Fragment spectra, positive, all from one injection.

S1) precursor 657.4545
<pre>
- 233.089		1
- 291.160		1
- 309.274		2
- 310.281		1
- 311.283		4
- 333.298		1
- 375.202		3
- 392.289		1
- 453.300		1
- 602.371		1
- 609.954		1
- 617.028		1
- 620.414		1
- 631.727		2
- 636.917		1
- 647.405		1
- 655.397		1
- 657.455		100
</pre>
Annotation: Best ion formula, uncertain: C34H66NaO10+. This scan alone may not settle the call. RT = 449 s

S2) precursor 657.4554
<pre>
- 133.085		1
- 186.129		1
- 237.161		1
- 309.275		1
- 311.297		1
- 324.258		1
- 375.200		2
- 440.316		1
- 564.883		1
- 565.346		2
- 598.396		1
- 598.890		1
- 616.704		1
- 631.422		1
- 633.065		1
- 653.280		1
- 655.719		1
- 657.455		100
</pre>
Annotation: Ion formula C34H66NaO10+; adduct and structure open. This scan alone may not settle the call. RT = 450 s

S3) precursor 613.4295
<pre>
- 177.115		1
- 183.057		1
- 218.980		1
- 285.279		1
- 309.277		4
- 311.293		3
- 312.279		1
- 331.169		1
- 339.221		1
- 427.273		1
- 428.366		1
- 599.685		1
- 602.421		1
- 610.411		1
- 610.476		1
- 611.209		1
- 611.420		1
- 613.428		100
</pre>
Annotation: Best ion formula, uncertain: C32H62NaO9+. This scan alone may not settle the call. RT = 451 s

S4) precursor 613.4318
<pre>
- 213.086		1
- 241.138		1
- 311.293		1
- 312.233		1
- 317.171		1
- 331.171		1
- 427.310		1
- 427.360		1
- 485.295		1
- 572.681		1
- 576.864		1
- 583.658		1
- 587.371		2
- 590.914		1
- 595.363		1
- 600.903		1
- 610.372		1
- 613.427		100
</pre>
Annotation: Best ion formula, uncertain: C32H62NaO9+. This scan alone may not settle the call. RT = 452 s

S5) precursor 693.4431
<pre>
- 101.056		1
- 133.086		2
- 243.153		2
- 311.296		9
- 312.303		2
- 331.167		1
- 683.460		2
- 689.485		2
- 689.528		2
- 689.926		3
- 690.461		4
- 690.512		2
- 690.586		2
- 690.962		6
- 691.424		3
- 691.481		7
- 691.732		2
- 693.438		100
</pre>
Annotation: Fragments with one fitting formula: 133.086 C6H13O3+. RT = 458 s

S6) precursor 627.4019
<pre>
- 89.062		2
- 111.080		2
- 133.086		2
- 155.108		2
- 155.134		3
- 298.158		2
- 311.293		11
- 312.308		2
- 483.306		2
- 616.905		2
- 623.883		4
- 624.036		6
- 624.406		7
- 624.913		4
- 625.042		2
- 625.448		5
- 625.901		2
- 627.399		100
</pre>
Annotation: Fragments with one fitting formula: 133.086 C6H13O3+, 111.080 C7H11O+. RT = 460 s

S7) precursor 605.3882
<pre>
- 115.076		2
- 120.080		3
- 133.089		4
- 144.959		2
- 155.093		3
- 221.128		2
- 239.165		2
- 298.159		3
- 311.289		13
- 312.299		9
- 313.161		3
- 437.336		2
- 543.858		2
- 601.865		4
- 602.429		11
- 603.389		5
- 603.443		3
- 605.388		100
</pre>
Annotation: Fragments with one fitting formula: 120.080 C8H10N+, 115.076 C6H11O2+. RT = 461 s

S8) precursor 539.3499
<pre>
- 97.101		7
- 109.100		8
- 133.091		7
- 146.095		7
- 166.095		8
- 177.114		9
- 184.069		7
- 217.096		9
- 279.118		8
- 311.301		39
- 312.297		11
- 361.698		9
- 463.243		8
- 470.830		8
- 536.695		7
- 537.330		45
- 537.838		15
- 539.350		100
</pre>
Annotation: Fragments with one fitting formula: 109.100 C8H13+, 97.101 C7H13+. RT = 463 s

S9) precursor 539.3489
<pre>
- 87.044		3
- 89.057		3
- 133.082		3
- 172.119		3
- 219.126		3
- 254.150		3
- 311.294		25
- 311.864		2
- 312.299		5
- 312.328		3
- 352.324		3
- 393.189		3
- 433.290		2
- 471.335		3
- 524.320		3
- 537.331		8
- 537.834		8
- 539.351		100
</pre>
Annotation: Fragments with one fitting formula: 172.119 C6H14N5O+, 87.044 C4H7O2+. RT = 464 s

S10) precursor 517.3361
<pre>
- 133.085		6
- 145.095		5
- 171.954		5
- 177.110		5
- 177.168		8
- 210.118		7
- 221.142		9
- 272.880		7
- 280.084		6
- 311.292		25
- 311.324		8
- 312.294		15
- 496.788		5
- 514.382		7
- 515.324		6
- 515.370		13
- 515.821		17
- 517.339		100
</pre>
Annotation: Best ion formula, uncertain: C27H49O9+. This scan alone may not settle the call. RT = 465 s

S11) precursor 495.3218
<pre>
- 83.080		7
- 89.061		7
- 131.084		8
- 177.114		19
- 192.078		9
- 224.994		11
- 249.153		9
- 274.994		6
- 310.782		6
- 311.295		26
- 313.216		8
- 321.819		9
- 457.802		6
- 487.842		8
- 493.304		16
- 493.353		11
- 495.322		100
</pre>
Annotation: Candidate ion formulas, none certain: C30H43N2O4+ 0.09. RT = 466 s

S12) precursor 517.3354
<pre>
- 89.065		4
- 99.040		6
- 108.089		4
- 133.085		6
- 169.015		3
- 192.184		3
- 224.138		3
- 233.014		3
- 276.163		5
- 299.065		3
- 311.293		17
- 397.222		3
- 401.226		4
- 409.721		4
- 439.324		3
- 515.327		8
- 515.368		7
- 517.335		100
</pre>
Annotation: Best ion formula, uncertain: C27H49O9+. This scan alone may not settle the call. RT = 467 s

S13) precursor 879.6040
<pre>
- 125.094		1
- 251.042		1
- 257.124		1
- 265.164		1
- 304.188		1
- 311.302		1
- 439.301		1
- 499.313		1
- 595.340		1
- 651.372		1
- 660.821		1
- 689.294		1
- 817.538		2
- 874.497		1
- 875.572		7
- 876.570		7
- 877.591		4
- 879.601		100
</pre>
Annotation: Best ion formula, uncertain: C44H88NaO15+. Another ion of the same compound would help confirm this. RT = 468 s

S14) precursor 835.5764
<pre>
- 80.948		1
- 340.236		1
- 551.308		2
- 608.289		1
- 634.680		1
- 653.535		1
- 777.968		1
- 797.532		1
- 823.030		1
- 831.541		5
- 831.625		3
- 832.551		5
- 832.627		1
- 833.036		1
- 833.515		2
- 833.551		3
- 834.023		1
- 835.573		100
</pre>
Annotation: Best ion formula, uncertain: C42H84NaO14+. Another ion of the same compound would help confirm this. RT = 469 s

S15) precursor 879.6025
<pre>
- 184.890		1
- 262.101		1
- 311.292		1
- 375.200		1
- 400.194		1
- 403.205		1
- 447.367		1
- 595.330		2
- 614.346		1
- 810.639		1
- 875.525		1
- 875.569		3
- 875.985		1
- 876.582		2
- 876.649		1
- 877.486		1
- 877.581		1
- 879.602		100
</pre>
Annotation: Best ion formula, uncertain: C44H88NaO15+. Another ion of the same compound would help confirm this. RT = 470 s

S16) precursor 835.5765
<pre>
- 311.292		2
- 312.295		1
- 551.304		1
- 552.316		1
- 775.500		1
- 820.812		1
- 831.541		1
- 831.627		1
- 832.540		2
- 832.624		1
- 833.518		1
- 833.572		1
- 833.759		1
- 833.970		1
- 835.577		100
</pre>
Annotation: Best ion formula, uncertain: C42H84NaO14+. Another ion of the same compound would help confirm this. RT = 470 s

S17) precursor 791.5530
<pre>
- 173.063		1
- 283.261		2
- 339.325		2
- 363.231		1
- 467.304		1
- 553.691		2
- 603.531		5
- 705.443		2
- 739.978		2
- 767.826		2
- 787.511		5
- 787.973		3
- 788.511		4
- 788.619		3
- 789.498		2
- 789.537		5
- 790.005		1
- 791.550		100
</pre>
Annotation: Best ion formula, uncertain: C41H80N2O10P+. This scan alone may not settle the call. RT = 470 s

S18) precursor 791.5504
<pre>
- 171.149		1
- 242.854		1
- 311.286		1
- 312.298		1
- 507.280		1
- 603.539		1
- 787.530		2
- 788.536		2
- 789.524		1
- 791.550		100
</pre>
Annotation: Best ion formula, uncertain: C41H80N2O10P+. This scan alone may not settle the call. RT = 471 s

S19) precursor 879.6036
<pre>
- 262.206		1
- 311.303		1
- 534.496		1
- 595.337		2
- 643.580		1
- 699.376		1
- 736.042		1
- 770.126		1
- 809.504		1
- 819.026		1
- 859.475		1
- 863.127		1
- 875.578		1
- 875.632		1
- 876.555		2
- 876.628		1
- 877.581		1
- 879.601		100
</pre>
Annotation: Best ion formula, uncertain: C44H88NaO15+. Another ion of the same compound would help confirm this. RT = 471 s

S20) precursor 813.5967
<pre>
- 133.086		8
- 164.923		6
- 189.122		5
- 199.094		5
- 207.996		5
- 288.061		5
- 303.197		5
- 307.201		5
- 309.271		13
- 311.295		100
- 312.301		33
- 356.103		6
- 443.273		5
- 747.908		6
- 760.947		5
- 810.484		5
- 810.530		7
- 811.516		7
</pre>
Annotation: Best ion formula, uncertain: C42H85O14+. This scan alone may not settle the call. Confidence 0.71. RT = 471 s.
Ranked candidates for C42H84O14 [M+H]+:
- CCCCCCCCCCCCCCCCCC(=O)OCCOCCOCCOCCOCCOCCOCCOCCOCCOCCOCCOCCO (37%)
- something else (63%)
Peaks:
- 133.086 C6H13O3+
- 311.295 C20H39O2+

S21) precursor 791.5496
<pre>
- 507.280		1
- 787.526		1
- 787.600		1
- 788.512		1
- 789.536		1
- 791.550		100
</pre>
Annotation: Ion formula C40H80NaO13+; adduct and structure open. Another ion of the same compound would help confirm this. RT = 471 s

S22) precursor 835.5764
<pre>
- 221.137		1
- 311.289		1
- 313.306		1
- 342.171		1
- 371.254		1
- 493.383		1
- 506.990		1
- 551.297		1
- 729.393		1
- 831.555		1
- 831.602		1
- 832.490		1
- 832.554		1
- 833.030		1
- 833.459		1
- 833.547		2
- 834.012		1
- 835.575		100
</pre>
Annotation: Best ion formula, uncertain: C42H84NaO14+. Another ion of the same compound would help confirm this. RT = 472 s

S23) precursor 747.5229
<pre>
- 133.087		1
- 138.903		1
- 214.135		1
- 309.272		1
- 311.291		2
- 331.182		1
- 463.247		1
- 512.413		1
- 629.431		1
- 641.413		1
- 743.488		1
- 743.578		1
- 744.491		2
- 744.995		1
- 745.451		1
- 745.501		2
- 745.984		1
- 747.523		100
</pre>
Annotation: Best ion formula, uncertain: C38H76NaO12+. This scan alone may not settle the call. RT = 472 s

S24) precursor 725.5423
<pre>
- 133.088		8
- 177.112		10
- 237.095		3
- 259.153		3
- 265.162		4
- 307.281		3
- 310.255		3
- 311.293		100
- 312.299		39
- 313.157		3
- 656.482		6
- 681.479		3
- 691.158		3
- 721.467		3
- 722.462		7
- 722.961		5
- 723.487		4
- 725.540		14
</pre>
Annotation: Best ion formula, uncertain: C38H77O12+. Another ion of the same compound would help confirm this. Confidence 0.68. RT = 473 s.
Peaks:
- 177.112 C8H17O4+
- 311.293 C20H39O2+
- 725.540 precursor

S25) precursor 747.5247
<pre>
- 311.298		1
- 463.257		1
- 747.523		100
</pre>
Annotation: Best ion formula, uncertain: C38H76NaO12+. This scan alone may not settle the call. RT = 474 s
